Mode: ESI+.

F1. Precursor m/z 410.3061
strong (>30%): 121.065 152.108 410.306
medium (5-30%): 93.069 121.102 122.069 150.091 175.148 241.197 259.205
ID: C27H40NO2+; most likely C27H39NO2 as [M+H]+. No structure assigned. Estimated probability 0.87. Eluted at 8.9 min.
Assigned peaks: 121.065 = C8H9O+; 121.102 = C9H13+; 150.091 = C9H12NO+; 152.108 = C9H14NO+; 175.148 = C13H19+; 259.205 = C18H27O+ (loss of C9H13NO); 410.306 = precursor

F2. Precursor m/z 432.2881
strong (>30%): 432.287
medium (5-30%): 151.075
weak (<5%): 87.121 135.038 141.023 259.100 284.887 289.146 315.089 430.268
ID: C27H39NNaO2+; most likely C27H39NO2 as [M+Na]+. No structure assigned. This ion alone may not settle the call. Estimated probability 0.82. Eluted at 8.9 min.
Assigned peaks: 151.075 = C9H11O2+; 432.287 = precursor

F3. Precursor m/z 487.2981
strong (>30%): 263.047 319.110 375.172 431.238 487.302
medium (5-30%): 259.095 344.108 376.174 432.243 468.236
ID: C29H44O4P+; most likely C29H43O4P as [M+H]+. No structure assigned. A better scan would help confirm this. Estimated probability 0.72. Eluted at 8.9 min.
Structure candidates for C29H43O4P [M+H]+, most likely first: 27% CC(C)(C)c1cc2c(c(C(C)(C)C)c1)OP(=O)(O)Oc1c(cc(C(C)(C)C)cc1C(C)(C)C)C2; 73% something else
Assigned peaks: 263.047 = C13H12O4P+; 319.110 = C17H20O4P+ (loss of C12H24); 375.172 = C21H28O4P+ (loss of C8H16); 487.302 = precursor

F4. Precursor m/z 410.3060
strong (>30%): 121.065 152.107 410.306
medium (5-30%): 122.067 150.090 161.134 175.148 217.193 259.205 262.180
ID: Ion formula probably C27H40NO2+. A better scan would help confirm this. Estimated probability 0.83. Eluted at 9.0 min.
Assigned peaks: 121.065 = C8H9O+; 152.107 = C9H14NO+; 175.148 = C13H19+; 262.180 = C16H24NO2+ (loss of C11H16); 410.306 = precursor

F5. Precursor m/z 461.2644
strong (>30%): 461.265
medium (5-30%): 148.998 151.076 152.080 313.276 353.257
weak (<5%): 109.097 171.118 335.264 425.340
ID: Ion formula probably C21H43NaO7P+. A better scan would help confirm this. Eluted at 9.0 min.

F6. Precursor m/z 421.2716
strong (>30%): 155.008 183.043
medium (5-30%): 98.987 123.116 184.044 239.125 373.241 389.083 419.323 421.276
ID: Ion formula probably C21H42O6P+. A better scan would help confirm this. Estimated probability 0.70. Eluted at 9.0 min.
Structure candidates for C21H41O6P [M+H]+, most likely first: 13% CPA(18:0/0:0), CCCCCCCCCCCCCCCCCC(=O)OCC1COP(=O)(O)O1; 8% CCCCCCCCCCCCCCCC(=O)OC=CCOP(=O)(O)OCC; 6% CCCCCCCC=CCCCCCCCCC1OCC(COP(=O)(O)O)O1; 73% something else
Assigned peaks: 123.116 = C9H15+; 183.043 = C5H12O5P+; 421.276 = precursor

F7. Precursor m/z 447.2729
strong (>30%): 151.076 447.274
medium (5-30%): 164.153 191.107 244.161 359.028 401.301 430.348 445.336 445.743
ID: Ion formula probably C24H40NaO6+. A better scan would help confirm this. Estimated probability 0.75. Eluted at 9.0 min.
Assigned peaks: 151.076 = C9H11O2+; 191.107 = C12H15O2+; 447.274 = precursor

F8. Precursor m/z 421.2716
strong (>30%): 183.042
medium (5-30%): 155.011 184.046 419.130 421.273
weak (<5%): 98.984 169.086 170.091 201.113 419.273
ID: Ion formula probably C21H42O6P+. A better scan would help confirm this. Estimated probability 0.70. Eluted at 9.0 min.
Structure candidates for C21H41O6P [M+H]+, most likely first: 13% CPA(18:0/0:0), CCCCCCCCCCCCCCCCCC(=O)OCC1COP(=O)(O)O1; 8% CCCCCCCCCCCCCCCC(=O)OC=CCOP(=O)(O)OCC; 6% CCCCCCCC=CCCCCCCCCC1OCC(COP(=O)(O)O)O1; 73% something else
Assigned peaks: 98.984 = H4O4P+; 155.011 = C3H8O5P+; 183.042 = C5H12O5P+; 421.273 = precursor

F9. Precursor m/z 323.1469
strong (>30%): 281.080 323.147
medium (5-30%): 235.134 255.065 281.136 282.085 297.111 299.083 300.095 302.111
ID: Losses from the precursor: C2H2O to 281.136. No formula scored well. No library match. Eluted at 9.0 min.

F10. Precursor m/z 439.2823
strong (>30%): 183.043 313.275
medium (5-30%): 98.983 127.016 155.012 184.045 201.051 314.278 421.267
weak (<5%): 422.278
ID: [M+H]+ of C21H43O7P; a weak lead is CCCCCCCCCCCCCCCC(=O)OCC(O)COP(=O)(O)OCC or something close to it. Class: Glycerophospholipids. Estimated probability 0.66. Eluted at 9.0 min.
Structure candidates for C21H43O7P [M+H]+, most likely first: 66% CCCCCCCCCCCCCCCC(=O)OCC(O)COP(=O)(O)OCC; 7% CCCCCCCCCCCCCCCC(=O)OCC(O)COP(=O)(OC)OC; 27% something else
Assigned peaks: 127.016 = C2H8O4P+; 183.043 = C5H12O5P+; 313.275 = C19H37O3+ (loss of C2H7O4P)

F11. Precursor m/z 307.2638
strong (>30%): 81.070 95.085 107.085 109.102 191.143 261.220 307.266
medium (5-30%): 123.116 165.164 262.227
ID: Low-mass fragments fit 165.164 C12H21+, 95.085 C7H11+, 81.070 C6H9+. No formula scored well. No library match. Eluted at 9.0 min.

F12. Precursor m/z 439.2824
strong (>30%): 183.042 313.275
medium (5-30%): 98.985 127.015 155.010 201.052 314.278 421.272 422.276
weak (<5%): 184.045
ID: [M+H]+ of C21H43O7P; a weak lead is CCCCCCCCCCCCCCCC(=O)OCC(O)COP(=O)(O)OCC or something close to it. Class: Glycerophospholipids. Estimated probability 0.66. Eluted at 9.1 min.
Structure candidates for C21H43O7P [M+H]+, most likely first: 66% CCCCCCCCCCCCCCCC(=O)OCC(O)COP(=O)(O)OCC; 7% CCCCCCCCCCCCCCCC(=O)OCC(O)COP(=O)(OC)OC; 27% something else
Assigned peaks: 98.985 = H4O4P+; 127.015 = C2H8O4P+; 155.010 = C3H8O5P+; 183.042 = C5H12O5P+; 201.052 = C5H14O6P+; 421.272 = C21H42O6P+ (loss of H2O)

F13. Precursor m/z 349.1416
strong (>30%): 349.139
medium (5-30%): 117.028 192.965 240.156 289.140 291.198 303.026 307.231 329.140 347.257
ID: No formula scored well. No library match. Eluted at 9.1 min.

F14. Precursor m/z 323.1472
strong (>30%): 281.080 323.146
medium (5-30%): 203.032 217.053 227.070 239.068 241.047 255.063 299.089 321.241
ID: No formula scored well. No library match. Eluted at 9.1 min.

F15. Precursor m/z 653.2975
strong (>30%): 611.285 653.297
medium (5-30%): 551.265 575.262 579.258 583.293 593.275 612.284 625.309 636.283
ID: Ion formula probably C37H41N4O7+. A better scan would help confirm this. Estimated probability 0.81. Eluted at 9.1 min.
Assigned peaks: 551.265 = C33H35N4O4+ (loss of C4H6O3); 575.262 = C32H37N3O7+•; 583.293 = C34H39N4O5+ (loss of C3H2O2); 593.275 = C35H37N4O5+ (loss of C2H4O2); 612.284 = C36H40N2O7+•; 653.297 = precursor

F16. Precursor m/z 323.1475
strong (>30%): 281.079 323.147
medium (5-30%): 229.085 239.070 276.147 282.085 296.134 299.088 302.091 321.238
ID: No formula scored well. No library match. Eluted at 9.1 min.

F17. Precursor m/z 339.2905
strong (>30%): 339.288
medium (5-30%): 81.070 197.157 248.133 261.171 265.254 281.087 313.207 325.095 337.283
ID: Ion formula probably C21H39O3+. A better scan would help confirm this. Much of the strong signal is not assigned to this ion. Eluted at 9.1 min.

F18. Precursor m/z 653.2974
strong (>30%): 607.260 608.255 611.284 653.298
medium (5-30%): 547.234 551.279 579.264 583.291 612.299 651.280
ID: Ion formula probably C37H41N4O7+. A better scan would help confirm this. Eluted at 9.1 min.

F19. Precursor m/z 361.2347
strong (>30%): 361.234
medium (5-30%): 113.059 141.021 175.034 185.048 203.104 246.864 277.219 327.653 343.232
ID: Ion formula probably C20H34NaO4+. A better scan would help confirm this. Much of the strong signal is not assigned to this ion. Eluted at 9.1 min.

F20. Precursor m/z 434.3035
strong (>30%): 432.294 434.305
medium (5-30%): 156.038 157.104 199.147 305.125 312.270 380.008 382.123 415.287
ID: The ion is C27H41NNaO2+. This ion alone may not settle the call. Eluted at 9.2 min.

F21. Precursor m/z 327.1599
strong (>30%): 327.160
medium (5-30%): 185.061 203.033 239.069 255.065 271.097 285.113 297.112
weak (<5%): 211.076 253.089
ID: The ion is C20H23O4+. A better scan would help confirm this. Eluted at 9.2 min.

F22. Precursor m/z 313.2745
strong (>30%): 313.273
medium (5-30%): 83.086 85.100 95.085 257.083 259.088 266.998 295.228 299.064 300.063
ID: The ion is C19H37O3+. A better scan would help confirm this. Eluted at 9.2 min.

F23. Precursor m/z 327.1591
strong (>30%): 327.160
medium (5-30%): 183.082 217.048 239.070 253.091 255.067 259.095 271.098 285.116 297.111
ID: The ion is C20H23O4+. A better scan would help confirm this. Eluted at 9.3 min.

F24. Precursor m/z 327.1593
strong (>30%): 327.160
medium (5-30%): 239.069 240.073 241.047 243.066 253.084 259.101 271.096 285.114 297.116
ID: The ion is C20H23O4+. A better scan would help confirm this. Eluted at 9.3 min.

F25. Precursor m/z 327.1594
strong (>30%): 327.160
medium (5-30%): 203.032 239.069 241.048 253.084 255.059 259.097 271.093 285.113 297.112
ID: The ion is C20H23O4+. A better scan would help confirm this. Eluted at 9.3 min.

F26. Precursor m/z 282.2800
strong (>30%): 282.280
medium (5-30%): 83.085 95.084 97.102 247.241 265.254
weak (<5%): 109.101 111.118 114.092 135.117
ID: A weak lead: FA 18:1 amide, C18H35NO, [M+H]+. Estimated probability 0.51. Eluted at 9.3 min.
Assigned peaks: 83.085 = C6H11+ (loss of C12H25NO); 97.102 = C7H13+ (loss of C11H23NO); 109.101 = C8H13+ (loss of C10H23NO); 111.118 = C8H15+ (loss of C10H21NO); 114.092 = C6H12NO+ (loss of C12H24); 135.117 = C10H15+ (loss of C8H21NO); 247.241 = C18H31+ (loss of H2O + NH3); 265.254 = C18H33O+ (loss of NH3); 282.280 = precursor

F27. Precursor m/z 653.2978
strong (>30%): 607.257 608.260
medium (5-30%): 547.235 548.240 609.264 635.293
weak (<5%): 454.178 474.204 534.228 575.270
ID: C37H41N4O7+; most likely C37H40N4O7 as [M+H]+. No structure assigned. Eluted at 9.3 min.

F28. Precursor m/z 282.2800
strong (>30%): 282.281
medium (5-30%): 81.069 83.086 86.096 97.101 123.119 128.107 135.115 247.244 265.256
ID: The ion is C18H36NO+. Eluted at 9.3 min.

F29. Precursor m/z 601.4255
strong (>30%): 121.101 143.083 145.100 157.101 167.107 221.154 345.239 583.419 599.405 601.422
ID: Low-mass fragments fit 167.107 C10H15O2+. No formula scored well. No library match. Eluted at 9.4 min.

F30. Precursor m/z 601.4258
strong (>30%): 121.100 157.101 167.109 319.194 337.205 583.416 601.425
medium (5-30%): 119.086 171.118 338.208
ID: The ion is C40H57O4+. A better scan would help confirm this. Eluted at 9.4 min.

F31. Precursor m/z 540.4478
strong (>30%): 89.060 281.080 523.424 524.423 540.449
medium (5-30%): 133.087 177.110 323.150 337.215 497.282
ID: Ion formula probably C28H62NO8+. Eluted at 9.4 min.

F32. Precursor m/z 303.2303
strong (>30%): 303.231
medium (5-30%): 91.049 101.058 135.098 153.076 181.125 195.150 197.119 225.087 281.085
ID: The ion is C18H32NaO2+. This ion alone may not settle the call. Eluted at 9.4 min.

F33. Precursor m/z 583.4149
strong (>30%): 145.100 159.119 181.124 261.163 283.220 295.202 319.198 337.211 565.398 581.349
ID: Ion formula probably C40H55O3+. A better scan would help confirm this. Much of the strong signal is not assigned to this ion. Eluted at 9.4 min.

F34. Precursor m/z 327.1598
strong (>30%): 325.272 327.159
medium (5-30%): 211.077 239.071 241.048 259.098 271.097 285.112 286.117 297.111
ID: C20H23O4+; most likely C20H22O4 as [M+H]+. No structure assigned. Eluted at 9.5 min.

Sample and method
Organism or sample type: Citrus sinensis
Mass spectrometer: maXis 4G
Preparation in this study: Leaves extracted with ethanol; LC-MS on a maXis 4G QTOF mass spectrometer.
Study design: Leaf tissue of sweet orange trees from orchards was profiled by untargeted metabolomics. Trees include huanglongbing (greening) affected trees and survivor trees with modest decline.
Method: maXis 4G LC-MS
Material: leaf
Extract: ethanol
Project: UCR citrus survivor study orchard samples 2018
